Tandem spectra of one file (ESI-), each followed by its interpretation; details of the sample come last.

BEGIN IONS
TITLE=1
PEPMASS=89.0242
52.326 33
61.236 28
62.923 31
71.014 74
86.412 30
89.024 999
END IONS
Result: Ion formula C3H5O3-; adduct and structure open. This scan alone may not settle the call. RT 10.9 min. Energy setting: 35.

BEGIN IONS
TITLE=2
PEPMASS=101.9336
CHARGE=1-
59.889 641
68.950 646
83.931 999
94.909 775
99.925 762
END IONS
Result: Reads as inorganic or metal-containing ion. Confidence 0.65. RT 10.8 min. Energy setting: 35.

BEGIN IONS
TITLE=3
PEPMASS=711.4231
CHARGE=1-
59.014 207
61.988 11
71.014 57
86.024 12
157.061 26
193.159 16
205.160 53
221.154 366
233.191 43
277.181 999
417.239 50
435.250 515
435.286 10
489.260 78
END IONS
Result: Likely formula C40H60N2O9 ([M-H]-, ion C40H59N2O9-). Confidence 0.88. RT 10.9 min. Energy setting: 35.
Ranked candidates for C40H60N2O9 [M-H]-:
- CC(C)(C)c1cc(CCC(=O)OCCNC(=O)C(=O)NCCOC(=O)CCc2cc(C(C)(C)C)c(O)c(C(C)(C)C)c2O)cc(C(C)(C)C)c1O (in silico) (13%)
- CC(C)(C)c1cc(CCC(=O)OCCNC(=O)C(=O)NCCOC(=O)CCc2cc(C(C)(C)C)c(O)c(C(C)(C)CO)c2)cc(C(C)(C)C)c1O (in silico) (7%)
- not listed (80%)
Annotated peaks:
- m/z 489.260 C26H37N2O7-
- m/z 435.250 C23H35N2O6-
- m/z 417.239 C23H33N2O5-
- m/z 277.181 C17H25O3-
- m/z 233.191 C16H25O-
- m/z 221.154 C14H21O2-
- m/z 205.160 C14H21O-
- m/z 71.014 C3H3O2-
- m/z 59.014 C2H3O2-

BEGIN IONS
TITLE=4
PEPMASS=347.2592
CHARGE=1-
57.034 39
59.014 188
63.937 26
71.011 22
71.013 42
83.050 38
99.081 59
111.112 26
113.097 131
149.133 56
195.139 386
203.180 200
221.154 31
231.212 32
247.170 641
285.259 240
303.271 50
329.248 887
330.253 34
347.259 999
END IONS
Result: Tentatively the lipid FA 22:4;O (C22H36O3, [M-H]-). Confidence 0.52. RT 10.8 min. Energy setting: 35.
Annotated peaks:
- m/z 347.259 precursor
- m/z 329.248 C22H33O2- (loss of H2O)
- m/z 285.259 C21H33- (loss of CH2O3)
- m/z 247.170 C16H23O2- (loss of C6H12O)
- m/z 203.180 C15H23- (loss of C7H12O3)
- m/z 195.139 C12H19O2- (loss of C10H16O)
- m/z 149.133 C11H17- (loss of C11H18O3)
- m/z 113.097 C7H13O-
- m/z 99.081 C6H11O-
- m/z 83.050 C5H7O-
- m/z 71.013 C3H3O2-
- m/z 59.014 C2H3O2-
- m/z 57.034 C3H5O-

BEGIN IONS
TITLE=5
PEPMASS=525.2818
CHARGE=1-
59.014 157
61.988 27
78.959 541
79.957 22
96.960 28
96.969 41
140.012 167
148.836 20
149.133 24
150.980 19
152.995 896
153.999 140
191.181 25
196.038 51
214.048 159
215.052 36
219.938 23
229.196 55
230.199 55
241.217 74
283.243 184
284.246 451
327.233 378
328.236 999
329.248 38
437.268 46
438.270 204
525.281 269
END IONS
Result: Ion formula C27H43NO7P-; adduct and structure open. The selected precursor is its M+1 isotope peak. Confidence 0.97. RT 10.8 min. Energy setting: 35.

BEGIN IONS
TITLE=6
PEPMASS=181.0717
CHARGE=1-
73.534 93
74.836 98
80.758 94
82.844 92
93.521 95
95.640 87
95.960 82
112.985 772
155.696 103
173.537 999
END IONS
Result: Best ion formula, uncertain: C6H13O6-. This scan alone may not settle the call. Much of the strong signal is not assigned to this ion. RT 10.9 min. Energy setting: 35.

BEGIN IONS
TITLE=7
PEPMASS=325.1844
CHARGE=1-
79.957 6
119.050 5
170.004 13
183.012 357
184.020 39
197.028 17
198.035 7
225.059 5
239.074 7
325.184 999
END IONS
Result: Tentatively 4-dodecan-6-ylbenzenesulfonic acid, CCCCCCC(CCCCC)c1ccc(S(=O)(=O)O)cc1 or a related isomer (C18H30O3S, [M-H]-). Confidence 0.52. RT 10.9 min. Energy setting: 35.
Ranked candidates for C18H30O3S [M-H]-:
- 4-dodecan-3-ylbenzenesulfonic acid, CCCCCCCCCC(CC)c1ccc(S(=O)(=O)O)cc1 (30%)
- 4-dodecan-2-ylbenzenesulfonic acid, CCCCCCCCCCC(C)c1ccc(S(=O)(=O)O)cc1 (9%)
- 4-dodecan-6-ylbenzenesulfonic acid, CCCCCCC(CCCCC)c1ccc(S(=O)(=O)O)cc1 (3%)
- 4-(4,6,8-trimethylnonan-3-yl)benzenesulfonic acid, CCC(c1ccc(S(=O)(=O)O)cc1)C(C)CC(C)CC(C)C (3%)
- not listed (55%)
Annotated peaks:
- m/z 325.184 precursor
- m/z 197.028 C9H9O3S- (loss of C9H20)
- m/z 184.020 C8H8O3S-•
- m/z 183.012 C8H7O3S- (loss of C10H22)

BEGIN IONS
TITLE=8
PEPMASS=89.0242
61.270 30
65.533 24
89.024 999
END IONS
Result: Best ion formula, uncertain: C3H5O3-. This scan alone may not settle the call. RT 10.8 min. Energy setting: 35.

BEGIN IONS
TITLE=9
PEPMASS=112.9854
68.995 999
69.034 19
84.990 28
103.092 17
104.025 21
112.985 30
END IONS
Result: [M-H]- of C2HF3O2, probably Trifluoroacetic acid, O=C(O)C(F)(F)F. Confidence 0.81. RT 10.8 min. Energy setting: 35.
Ranked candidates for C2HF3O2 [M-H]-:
- Trifluoroacetic acid, O=C(O)C(F)(F)F (81%)
- not listed (19%)
Annotated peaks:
- m/z 112.985 precursor
- m/z 68.995 CF3- (loss of CO2)

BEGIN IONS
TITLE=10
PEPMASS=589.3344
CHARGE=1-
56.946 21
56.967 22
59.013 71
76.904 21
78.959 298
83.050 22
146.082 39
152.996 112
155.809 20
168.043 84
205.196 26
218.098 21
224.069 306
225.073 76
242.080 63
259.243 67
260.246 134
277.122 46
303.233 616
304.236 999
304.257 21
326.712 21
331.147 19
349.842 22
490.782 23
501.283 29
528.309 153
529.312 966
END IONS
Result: Ion formula C29H51NO9P-; adduct and structure open. The selected precursor is its M+1 isotope peak. RT 10.9 min. Energy setting: 35.

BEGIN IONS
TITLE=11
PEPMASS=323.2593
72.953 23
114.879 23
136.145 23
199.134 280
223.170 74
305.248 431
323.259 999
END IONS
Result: Tentatively the lipid FA 20:2;O (C20H36O3, [M-H]-). Confidence 0.68. RT 10.8 min. Energy setting: 35.
Annotated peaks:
- m/z 323.259 precursor
- m/z 305.248 C20H33O2- (loss of H2O)
- m/z 223.170 C14H23O2- (loss of C6H12O)
- m/z 199.134 C11H19O3- (loss of C9H16)

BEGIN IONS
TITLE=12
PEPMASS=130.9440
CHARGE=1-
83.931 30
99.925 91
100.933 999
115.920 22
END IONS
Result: Reads as inorganic or metal-containing ion. Confidence 0.80. RT 10.8 min. Energy setting: 35.

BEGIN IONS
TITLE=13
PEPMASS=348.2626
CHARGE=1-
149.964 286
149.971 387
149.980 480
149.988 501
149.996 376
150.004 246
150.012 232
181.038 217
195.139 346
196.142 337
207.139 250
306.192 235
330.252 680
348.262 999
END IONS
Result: Ion formula C22H35O3-; adduct and structure open. The selected precursor is its M+1 isotope peak. RT 10.9 min. Energy setting: 35.

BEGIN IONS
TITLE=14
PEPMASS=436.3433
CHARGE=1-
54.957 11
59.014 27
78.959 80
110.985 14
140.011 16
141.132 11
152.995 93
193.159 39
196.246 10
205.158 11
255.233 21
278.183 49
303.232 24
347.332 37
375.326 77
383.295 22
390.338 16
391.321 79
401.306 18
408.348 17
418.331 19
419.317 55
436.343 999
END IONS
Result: Ion formula C26H46NO4-; adduct and structure open. Confidence 0.95. RT 10.8 min. Energy setting: 35.
Annotated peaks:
- m/z 436.343 precursor
- m/z 419.317 C26H43O4- (loss of NH3)
- m/z 418.331 C26H44NO3- (loss of H2O)
- m/z 408.348 C25H46NO3- (loss of CO)
- m/z 401.306 C26H41O3- (loss of H2O + NH3)
- m/z 391.321 C25H43O3- (loss of CH3NO)
- m/z 383.295 C26H39O2- (loss of 2 H2O + NH3)
- m/z 375.326 C25H43O2- (loss of CH3NO2)
- m/z 347.332 C24H43O- (loss of C2H3NO3)
- m/z 303.232 C20H31O2- (loss of C6H15NO2)
- m/z 255.233 C16H31O2- (loss of C10H15NO2)
- m/z 193.159 C13H21O-
- m/z 140.011 C6H4O4-•
- m/z 59.014 C2H3O2-

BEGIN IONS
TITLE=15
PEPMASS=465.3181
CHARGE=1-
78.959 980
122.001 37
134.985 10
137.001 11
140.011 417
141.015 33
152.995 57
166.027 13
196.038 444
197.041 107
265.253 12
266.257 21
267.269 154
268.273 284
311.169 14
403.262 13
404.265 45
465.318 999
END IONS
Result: Ion formula C23H47NO6P-; adduct and structure open. The selected precursor is its M+1 isotope peak. Confidence 0.98. RT 10.8 min. Energy setting: 35.

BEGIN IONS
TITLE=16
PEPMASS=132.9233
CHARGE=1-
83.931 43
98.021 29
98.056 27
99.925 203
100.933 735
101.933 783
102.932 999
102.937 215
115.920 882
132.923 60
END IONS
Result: Reads as inorganic or metal-containing ion. Confidence 0.80. RT 10.8 min. Energy setting: 35.

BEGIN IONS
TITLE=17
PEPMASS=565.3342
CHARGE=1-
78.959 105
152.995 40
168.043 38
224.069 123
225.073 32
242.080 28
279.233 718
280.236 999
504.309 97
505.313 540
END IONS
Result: Ion formula C27H51NO9P-; adduct and structure open. The selected precursor is its M+1 isotope peak. RT 10.9 min. Energy setting: 35.

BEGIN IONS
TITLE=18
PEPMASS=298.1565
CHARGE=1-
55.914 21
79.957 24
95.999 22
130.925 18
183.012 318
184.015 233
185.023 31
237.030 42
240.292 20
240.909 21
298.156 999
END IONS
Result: Likely formula C16H26O3S ([M-H]-, ion C16H25O3S-). The selected precursor is its M+1 isotope peak. Confidence 0.93. RT 10.8 min. Energy setting: 35.

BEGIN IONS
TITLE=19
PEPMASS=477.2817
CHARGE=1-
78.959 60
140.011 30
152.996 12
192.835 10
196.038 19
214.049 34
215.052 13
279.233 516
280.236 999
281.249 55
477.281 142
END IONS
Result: Ion formula C23H43NO7P-; adduct and structure open. The selected precursor is its M+1 isotope peak. RT 10.8 min. Energy setting: 35.

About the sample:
Organism: Homo sapiens
MS platform: Thermo Fusion Tribrid Orbitrap
Treatment: before FMT-AID
Clinical group: ulcerative colitis
Material: colon biopsy
Run details: factor: Pre-FMT; chromatography: Reversed phase; ACQUITY UPLC CSH C18 (100 x 1 mm, 1.7 um)
Dataset: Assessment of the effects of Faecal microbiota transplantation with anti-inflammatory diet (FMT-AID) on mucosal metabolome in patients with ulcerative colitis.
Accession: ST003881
